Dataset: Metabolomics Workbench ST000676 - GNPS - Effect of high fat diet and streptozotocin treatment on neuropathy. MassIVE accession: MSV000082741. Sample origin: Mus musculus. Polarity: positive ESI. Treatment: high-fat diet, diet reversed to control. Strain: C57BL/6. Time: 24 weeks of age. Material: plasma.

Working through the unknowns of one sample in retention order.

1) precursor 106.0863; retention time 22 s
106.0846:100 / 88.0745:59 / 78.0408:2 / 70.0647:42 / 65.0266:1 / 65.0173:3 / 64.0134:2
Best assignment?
Mass differences fit H2O to 88.0745, 2 H2O to 70.0647.

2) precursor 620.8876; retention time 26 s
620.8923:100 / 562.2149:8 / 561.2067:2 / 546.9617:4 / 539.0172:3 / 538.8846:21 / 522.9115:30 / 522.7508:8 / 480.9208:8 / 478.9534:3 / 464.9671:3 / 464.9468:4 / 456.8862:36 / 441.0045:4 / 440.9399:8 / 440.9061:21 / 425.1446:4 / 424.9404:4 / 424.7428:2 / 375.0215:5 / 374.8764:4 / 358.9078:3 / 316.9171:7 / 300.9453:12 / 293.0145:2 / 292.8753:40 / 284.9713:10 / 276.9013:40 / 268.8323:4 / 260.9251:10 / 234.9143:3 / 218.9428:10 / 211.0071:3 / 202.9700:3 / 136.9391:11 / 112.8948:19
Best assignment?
Reads as inorganic or metal-containing ion. Estimated probability 0.80.

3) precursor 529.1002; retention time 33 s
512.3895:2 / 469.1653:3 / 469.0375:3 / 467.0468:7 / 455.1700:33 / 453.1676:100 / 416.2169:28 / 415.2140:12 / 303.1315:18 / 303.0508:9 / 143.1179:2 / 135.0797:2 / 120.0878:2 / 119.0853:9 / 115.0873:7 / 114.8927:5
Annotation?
Fragments with one fitting formula: 119.0853 C9H11+, 115.0873 C5H11N2O+.

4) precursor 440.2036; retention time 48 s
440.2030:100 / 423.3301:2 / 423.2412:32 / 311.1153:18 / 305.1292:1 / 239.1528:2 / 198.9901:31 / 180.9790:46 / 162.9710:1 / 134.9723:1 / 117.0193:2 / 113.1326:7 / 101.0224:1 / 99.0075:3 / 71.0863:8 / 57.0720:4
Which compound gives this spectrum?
Fragments with one fitting formula: 113.1326 C8H17+, 99.0075 C4H3O3+, 71.0863 C5H11+.

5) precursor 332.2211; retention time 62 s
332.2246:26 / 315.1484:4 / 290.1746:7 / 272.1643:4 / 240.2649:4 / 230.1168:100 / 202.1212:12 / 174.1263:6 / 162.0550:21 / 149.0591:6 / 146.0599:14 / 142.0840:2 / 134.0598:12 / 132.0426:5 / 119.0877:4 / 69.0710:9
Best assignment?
Ion formula probably C20H30NO3+. The call may need more than this one scan. Estimated probability 0.57.
Peaks: 134.0598 C8H8NO+ | 146.0599 C9H8NO+ | 149.0591 C9H9O2+ | 162.0550 C9H8NO2+ | 202.1212 C13H16NO+ | 230.1168 C14H16NO2+ | 272.1643 C17H22NO2+ (C3H8O lost) | 290.1746 C17H24NO3+ (C3H6 lost) | 332.2246 C20H30NO3+ precursor

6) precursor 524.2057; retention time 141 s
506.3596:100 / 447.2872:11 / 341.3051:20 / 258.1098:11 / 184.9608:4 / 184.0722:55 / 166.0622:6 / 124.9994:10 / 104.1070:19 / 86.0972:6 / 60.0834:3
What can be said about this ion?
Fragments with one fitting formula: 104.1070 C5H14NO+, 86.0972 C5H12N+. Commonly read as 104.1070 (choline), though other structures fit.

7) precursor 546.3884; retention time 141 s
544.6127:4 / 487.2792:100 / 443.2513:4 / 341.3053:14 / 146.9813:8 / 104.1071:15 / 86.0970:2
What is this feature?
Ion formula probably C27H58NNaO6P+. This scan alone may not settle the call.

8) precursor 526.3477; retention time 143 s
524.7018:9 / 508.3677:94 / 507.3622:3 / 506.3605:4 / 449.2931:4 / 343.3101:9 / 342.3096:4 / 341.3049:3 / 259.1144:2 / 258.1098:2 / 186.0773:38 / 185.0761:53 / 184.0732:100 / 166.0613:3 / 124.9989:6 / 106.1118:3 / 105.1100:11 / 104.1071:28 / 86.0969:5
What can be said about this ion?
Ion C25H53NO8P+, likely [M+H]+ of C25H52NO8P; structure open.

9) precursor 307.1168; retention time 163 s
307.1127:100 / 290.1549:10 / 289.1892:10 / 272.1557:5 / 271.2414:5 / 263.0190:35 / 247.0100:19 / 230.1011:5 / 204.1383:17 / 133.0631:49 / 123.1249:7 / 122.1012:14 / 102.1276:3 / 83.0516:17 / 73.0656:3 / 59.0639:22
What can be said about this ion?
Fragments with one fitting formula: 102.1276 C6H16N+, 73.0656 C4H9O+.

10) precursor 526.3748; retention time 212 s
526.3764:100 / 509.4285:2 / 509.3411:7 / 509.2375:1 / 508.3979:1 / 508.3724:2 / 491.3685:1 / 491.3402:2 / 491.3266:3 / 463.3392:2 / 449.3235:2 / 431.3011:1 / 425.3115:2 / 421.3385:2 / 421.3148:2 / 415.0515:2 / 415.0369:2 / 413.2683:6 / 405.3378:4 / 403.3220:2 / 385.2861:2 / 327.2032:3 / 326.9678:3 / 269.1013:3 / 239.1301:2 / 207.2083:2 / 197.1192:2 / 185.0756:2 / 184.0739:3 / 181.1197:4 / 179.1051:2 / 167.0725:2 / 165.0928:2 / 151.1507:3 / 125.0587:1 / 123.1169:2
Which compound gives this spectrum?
Fragments with one fitting formula: 123.1169 C9H15+.

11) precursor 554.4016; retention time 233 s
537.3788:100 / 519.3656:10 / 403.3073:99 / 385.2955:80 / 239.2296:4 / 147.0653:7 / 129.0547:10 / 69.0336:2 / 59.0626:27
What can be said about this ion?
Ranked ion formulas (unconfirmed): C29H57NNaO7+ (79% of fragment height).

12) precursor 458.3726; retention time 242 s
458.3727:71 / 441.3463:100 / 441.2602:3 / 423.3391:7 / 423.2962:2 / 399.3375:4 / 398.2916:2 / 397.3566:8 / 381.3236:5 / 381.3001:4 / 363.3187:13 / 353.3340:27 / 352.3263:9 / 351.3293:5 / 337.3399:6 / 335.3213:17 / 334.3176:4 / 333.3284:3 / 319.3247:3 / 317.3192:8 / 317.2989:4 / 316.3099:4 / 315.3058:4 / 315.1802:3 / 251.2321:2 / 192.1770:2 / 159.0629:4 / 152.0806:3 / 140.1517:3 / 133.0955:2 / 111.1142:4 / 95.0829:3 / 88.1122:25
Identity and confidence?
Mass differences fit NH3 to 441.3463. Ranked ion formulas (unconfirmed): C28H48N3O2+ (54% of fragment height). If C28H48N3O2+: fragments: 441.3463 C28H45N2O2+, 423.3391 C28H43N2O+, 397.3566 C27H45N2+, 381.3236 C26H41N2+, 317.3192 C23H41+, 315.3058 C23H39+, 88.1122 C5H14N+.

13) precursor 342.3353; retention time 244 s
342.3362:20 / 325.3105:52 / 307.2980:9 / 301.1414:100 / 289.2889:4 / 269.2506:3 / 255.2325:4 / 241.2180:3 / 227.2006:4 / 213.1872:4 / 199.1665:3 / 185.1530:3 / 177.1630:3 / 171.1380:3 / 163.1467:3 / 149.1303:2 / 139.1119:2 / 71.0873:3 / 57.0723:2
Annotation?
Ion formula probably C21H44NO2+. Some main peaks are unassigned, so the spectrum may be mixed.

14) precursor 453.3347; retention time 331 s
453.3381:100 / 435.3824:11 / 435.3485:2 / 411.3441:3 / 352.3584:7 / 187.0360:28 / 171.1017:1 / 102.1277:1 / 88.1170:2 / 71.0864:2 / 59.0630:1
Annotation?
Fragments with one fitting formula: 102.1277 C6H16N+, 71.0864 C5H11+.

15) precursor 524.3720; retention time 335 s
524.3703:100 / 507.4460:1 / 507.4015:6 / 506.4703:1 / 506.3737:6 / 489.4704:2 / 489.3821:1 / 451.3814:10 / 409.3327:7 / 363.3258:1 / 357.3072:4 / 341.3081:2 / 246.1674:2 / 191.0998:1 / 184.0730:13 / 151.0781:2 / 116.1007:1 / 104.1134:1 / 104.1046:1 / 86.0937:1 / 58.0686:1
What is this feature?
Composition C26H55NO7P+; not identified further.

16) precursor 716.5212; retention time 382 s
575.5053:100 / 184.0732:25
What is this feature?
Ion formula probably C39H75NO8P+. Estimated probability 0.87.
Peaks: 184.0732 C5H15NO4P+ | 575.5053 C37H67O4+
